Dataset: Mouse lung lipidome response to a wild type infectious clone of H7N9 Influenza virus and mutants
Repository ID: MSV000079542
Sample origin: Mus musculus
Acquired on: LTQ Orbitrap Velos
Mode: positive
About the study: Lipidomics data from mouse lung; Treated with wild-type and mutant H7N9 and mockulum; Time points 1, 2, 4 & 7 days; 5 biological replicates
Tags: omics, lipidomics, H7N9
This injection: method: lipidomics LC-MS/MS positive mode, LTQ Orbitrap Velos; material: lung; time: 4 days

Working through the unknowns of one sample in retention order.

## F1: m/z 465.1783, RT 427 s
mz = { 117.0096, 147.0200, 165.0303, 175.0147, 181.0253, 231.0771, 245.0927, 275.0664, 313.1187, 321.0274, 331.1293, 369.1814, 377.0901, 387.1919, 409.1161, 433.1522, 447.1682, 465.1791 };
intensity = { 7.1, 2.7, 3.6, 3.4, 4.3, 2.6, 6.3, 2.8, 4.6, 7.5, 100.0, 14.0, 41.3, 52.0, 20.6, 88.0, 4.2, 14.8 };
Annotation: Losses from the precursor: CH4O to 433.1522, C4H8 to 409.1161. Tentative formulas, best first: C20H35O8P2+, score 0.53. Top candidate: [M+H]+ of C20H34O8P2. If C20H35O8P2+: fragments: 447.1682 C20H33O7P2+, 433.1522 C19H31O7P2+, 409.1161 C16H27O8P2+, 377.0901 C15H23O7P2+, 369.1814 C19H30O5P+, 321.0274 C11H15O7P2+, 313.1187 C15H22O5P+, 245.0927 C11H18O4P+, 181.0253 C5H10O5P+.

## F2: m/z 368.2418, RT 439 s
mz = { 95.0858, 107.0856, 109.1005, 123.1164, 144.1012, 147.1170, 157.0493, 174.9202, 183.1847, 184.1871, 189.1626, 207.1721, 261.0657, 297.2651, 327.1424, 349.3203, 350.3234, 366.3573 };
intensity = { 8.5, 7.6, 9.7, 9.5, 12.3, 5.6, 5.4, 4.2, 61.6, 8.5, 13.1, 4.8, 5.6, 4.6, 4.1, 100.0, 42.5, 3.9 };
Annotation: Best ion formula, uncertain: C20H34NO5+. A better scan would help confirm this.

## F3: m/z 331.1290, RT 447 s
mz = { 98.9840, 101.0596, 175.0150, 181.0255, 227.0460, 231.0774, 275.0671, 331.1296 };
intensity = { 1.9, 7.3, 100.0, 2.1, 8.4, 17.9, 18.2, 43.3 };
label = ["", "C5H9O2+", "C6H8O4P+", "", "C10H12O4P+", "C10H16O4P+", "C11H16O6P+", "C15H24O6P+ (precursor)"]
Annotation: Best ion formula, uncertain: C15H24O6P+.
Possible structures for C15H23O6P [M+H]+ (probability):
0.15 CCCCOP(=O)(OCC1(CO)COC1)Oc1ccccc1 (in silico)
0.85 something else

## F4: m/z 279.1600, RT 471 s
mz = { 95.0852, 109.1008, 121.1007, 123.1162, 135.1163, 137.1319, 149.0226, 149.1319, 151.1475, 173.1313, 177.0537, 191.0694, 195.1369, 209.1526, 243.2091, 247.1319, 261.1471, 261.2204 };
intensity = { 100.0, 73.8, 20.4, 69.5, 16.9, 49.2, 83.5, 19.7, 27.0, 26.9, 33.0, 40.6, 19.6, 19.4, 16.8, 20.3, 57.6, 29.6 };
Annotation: Tentative formulas, best first: C13H27O4S+, score 0.63. Top candidate: [M+H]+ of C13H26O4S. If C13H27O4S+: fragments: 209.1526 C13H21O2+, 195.1369 C12H19O2+, 173.1313 C13H17+, 151.1475 C11H19+, 149.1319 C11H17+, 137.1319 C10H17+, 135.1163 C10H15+, 123.1162 C9H15+, 121.1007 C9H13+, 109.1008 C8H13+, 95.0852 C7H11+.

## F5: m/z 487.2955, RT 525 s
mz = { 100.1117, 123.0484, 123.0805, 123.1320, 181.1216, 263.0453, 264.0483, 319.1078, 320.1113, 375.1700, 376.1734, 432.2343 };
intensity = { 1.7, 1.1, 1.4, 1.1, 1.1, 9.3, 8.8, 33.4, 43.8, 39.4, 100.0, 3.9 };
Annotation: Best ion formula, uncertain: C29H44O4P+. Much of the strong signal is not assigned to this ion.

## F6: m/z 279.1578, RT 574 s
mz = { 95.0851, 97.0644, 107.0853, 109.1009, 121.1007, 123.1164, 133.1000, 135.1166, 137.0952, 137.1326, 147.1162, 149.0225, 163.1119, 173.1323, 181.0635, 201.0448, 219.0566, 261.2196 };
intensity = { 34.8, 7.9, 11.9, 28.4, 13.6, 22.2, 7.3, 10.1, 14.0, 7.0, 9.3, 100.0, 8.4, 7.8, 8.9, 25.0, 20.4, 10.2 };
label = ["C7H11+", "C6H9O+", "C8H11+", "C8H13+", "C9H13+", "C9H15+", "C10H13+", "C10H15+", "C9H13O+", "C10H17+", "C11H15+", "C8H5O3+", "C11H15O+", "C13H17+", "C13H9O+", "", "", ""]
Annotation: Likely formula C16H22O4 ([M+H]+, ion C16H23O4+). Likely class: Benzene and substituted derivatives.
Possible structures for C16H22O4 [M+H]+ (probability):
0.30 Dibutyl phthalate, CCCCOC(=O)c1ccccc1C(=O)OCCCC
0.07 Diisobutyl phthalate, CC(C)COC(=O)c1ccccc1C(=O)OCC(C)C
0.63 something else

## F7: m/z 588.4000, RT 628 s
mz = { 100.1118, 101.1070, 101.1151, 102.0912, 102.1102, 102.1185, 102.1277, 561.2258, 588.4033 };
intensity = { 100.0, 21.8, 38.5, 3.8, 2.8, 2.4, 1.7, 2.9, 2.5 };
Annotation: By mass alone: 101.1070 C5H13N2+, 100.1118 C6H14N+.

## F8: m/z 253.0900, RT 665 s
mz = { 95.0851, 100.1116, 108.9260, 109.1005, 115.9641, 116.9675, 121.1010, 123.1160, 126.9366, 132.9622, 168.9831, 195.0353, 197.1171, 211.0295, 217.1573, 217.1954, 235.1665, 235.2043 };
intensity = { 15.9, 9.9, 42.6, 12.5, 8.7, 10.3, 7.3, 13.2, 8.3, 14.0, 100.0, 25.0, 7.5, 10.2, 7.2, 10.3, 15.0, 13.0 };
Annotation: By mass alone: 123.1160 C9H15+, 121.1010 C9H13+, 109.1005 C8H13+, 95.0851 C7H11+.

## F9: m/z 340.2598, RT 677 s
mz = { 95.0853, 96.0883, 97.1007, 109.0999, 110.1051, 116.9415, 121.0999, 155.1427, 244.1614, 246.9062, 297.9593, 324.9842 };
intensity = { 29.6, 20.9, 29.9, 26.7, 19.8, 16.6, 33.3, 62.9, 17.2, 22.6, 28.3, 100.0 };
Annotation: By mass alone: 155.1427 C10H19O+, 97.1007 C7H13+, 95.0853 C7H11+.

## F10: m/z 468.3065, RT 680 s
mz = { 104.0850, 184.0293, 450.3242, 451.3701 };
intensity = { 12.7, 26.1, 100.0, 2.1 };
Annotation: Best ion formula, uncertain: C22H47NO7P+. Much of the strong signal is not assigned to this ion.

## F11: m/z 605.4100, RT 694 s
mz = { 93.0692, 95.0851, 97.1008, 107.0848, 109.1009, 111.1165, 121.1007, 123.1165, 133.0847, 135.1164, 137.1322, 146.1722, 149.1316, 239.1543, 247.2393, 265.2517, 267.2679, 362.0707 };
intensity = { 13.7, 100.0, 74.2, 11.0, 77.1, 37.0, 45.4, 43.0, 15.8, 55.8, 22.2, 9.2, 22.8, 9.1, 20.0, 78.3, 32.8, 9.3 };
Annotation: By mass alone: 149.1316 C11H17+, 137.1322 C10H17+, 135.1164 C10H15+, 123.1165 C9H15+, 121.1007 C9H13+, 111.1165 C8H15+, 109.1009 C8H13+, 107.0848 C8H11+, 97.1008 C7H13+, 95.0851 C7H11+, 93.0692 C7H9+. Tentative formulas, best first: C32H58N2NaO7+, score 0.13.

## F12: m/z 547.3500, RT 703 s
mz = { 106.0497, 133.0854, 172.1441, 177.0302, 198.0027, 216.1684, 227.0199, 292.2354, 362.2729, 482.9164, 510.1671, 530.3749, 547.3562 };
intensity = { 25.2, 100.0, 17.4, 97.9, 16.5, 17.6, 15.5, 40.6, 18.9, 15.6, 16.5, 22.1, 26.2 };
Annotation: By mass alone: 133.0854 C6H13O3+, 106.0497 C3H8NO3+.

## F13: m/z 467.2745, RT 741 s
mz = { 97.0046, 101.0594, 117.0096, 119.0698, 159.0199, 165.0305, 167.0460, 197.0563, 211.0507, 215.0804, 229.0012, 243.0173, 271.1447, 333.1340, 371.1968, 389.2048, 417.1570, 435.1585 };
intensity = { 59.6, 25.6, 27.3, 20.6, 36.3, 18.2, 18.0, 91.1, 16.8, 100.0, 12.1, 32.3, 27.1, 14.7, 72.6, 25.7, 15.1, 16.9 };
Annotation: By mass alone: 119.0698 C5H11O3+, 101.0594 C5H9O2+.

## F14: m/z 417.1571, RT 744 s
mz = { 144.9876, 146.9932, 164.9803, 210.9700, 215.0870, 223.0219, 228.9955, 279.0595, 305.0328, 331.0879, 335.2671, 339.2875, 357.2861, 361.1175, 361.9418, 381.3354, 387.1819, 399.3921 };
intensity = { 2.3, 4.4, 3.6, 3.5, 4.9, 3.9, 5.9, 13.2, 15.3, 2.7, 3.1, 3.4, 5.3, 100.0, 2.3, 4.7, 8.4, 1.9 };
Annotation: Best ion formula, uncertain: C19H31O6P2+. A better scan would help confirm this. Much of the strong signal is not assigned to this ion.

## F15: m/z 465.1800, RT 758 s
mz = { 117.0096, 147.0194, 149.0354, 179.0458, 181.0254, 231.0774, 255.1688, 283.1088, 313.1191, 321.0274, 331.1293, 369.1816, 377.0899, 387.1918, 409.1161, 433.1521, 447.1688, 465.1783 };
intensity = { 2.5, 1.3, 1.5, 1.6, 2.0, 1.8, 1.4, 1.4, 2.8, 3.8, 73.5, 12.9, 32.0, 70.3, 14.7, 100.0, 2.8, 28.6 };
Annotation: Tentative formulas, best first: C24H30N2NaO4S+, score 0.19.

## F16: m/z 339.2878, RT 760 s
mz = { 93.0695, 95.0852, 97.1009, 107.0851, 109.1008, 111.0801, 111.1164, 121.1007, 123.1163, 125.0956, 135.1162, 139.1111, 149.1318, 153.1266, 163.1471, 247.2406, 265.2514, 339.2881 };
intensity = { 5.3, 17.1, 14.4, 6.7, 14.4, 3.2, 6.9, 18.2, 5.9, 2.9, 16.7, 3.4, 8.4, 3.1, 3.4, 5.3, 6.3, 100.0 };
label = ["C7H9+", "C7H11+", "C7H13+", "C8H11+", "C8H13+", "C7H11O+", "C8H15+", "C9H13+", "C9H15+", "C8H13O+", "C10H15+", "C9H15O+", "C11H17+", "C10H17O+", "C12H19+", "C18H31+", "C18H33O+", "C21H39O3+ (precursor)"]
Annotation: Likely formula C21H40O4 ([M+H-H2O]+, ion C21H39O3+).

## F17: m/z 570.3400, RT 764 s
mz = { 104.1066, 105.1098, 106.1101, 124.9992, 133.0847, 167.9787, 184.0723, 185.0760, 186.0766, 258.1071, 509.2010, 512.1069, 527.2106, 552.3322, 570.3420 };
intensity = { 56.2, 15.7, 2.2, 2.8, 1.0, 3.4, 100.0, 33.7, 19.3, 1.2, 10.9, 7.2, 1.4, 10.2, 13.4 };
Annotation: Losses from the precursor: H2O to 552.3322. By mass alone: 104.1066 C5H14NO+.

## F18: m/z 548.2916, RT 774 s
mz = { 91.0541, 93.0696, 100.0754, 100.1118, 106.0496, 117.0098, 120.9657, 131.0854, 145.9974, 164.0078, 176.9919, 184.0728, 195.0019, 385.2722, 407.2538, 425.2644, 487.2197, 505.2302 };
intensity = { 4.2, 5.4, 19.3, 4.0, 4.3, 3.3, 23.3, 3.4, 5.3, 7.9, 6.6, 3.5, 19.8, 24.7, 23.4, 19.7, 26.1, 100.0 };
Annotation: By mass alone: 100.0754 C5H10NO+, 93.0696 C7H9+.

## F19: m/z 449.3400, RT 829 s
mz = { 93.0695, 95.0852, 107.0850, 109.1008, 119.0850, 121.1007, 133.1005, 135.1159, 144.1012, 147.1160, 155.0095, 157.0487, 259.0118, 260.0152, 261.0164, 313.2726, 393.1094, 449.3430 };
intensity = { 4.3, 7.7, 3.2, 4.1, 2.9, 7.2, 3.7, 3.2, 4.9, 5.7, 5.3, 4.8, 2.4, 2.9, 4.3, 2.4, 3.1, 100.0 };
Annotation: By mass alone: 147.1160 C11H15+, 135.1159 C10H15+, 133.1005 C10H13+, 121.1007 C9H13+, 119.0850 C9H11+, 109.1008 C8H13+, 107.0850 C8H11+, 95.0852 C7H11+, 93.0695 C7H9+.

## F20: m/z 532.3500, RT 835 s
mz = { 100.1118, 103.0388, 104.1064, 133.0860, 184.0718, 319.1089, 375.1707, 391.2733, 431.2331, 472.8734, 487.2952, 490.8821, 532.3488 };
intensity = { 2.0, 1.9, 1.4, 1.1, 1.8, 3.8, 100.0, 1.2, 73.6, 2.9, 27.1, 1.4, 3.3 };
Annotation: Tentative formulas, best first: C31H51NO4P+, score 0.67; C33H46N3O3+, score 0.32. Top candidate: [M+H]+ of C31H50NO4P. If C31H51NO4P+: peaks explained: 487.2952 C29H44O4P+, 431.2331 C25H36O4P+, 375.1707 C21H28O4P+.

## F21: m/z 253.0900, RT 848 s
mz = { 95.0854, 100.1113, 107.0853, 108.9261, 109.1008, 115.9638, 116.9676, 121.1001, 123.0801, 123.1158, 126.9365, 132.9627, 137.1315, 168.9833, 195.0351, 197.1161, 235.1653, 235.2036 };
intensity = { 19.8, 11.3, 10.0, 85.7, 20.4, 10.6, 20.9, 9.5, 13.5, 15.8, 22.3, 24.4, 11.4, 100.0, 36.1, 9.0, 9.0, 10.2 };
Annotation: By mass alone: 123.1158 C9H15+, 123.0801 C8H11O+, 121.1001 C9H13+, 109.1008 C8H13+, 107.0853 C8H11+, 95.0854 C7H11+.

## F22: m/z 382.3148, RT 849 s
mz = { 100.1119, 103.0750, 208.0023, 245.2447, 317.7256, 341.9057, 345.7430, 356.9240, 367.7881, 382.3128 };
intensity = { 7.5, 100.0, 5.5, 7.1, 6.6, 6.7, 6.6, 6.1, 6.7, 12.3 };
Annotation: By mass alone: 103.0750 C5H11O2+, 100.1119 C6H14N+.

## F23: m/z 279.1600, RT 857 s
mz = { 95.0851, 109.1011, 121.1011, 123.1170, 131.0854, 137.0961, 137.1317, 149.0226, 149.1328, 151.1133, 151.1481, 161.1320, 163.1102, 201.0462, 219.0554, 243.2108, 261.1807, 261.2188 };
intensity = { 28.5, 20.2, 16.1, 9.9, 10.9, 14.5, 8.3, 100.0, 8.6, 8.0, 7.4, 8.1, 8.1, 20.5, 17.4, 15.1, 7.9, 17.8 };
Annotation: By mass alone: 161.1320 C12H17+, 151.1481 C11H19+, 137.1317 C10H17+, 137.0961 C9H13O+, 131.0854 C10H11+, 123.1170 C9H15+, 121.1011 C9H13+, 109.1011 C8H13+, 95.0851 C7H11+.

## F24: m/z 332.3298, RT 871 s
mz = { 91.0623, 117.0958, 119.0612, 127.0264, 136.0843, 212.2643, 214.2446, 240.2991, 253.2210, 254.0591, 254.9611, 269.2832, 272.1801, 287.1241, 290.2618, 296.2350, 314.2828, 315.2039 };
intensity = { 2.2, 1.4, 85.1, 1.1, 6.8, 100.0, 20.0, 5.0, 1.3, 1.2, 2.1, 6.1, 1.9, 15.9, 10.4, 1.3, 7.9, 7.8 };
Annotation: The ion is C23H42N+. A better scan would help confirm this. Much of the strong signal is not assigned to this ion.

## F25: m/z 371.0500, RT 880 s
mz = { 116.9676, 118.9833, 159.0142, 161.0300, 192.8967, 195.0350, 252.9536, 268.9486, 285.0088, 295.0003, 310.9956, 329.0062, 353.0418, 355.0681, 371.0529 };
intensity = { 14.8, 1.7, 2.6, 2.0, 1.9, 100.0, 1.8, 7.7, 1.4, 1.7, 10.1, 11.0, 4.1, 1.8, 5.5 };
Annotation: Tentative formulas, best first: C15H16FN2O4S2+, score 0.36.
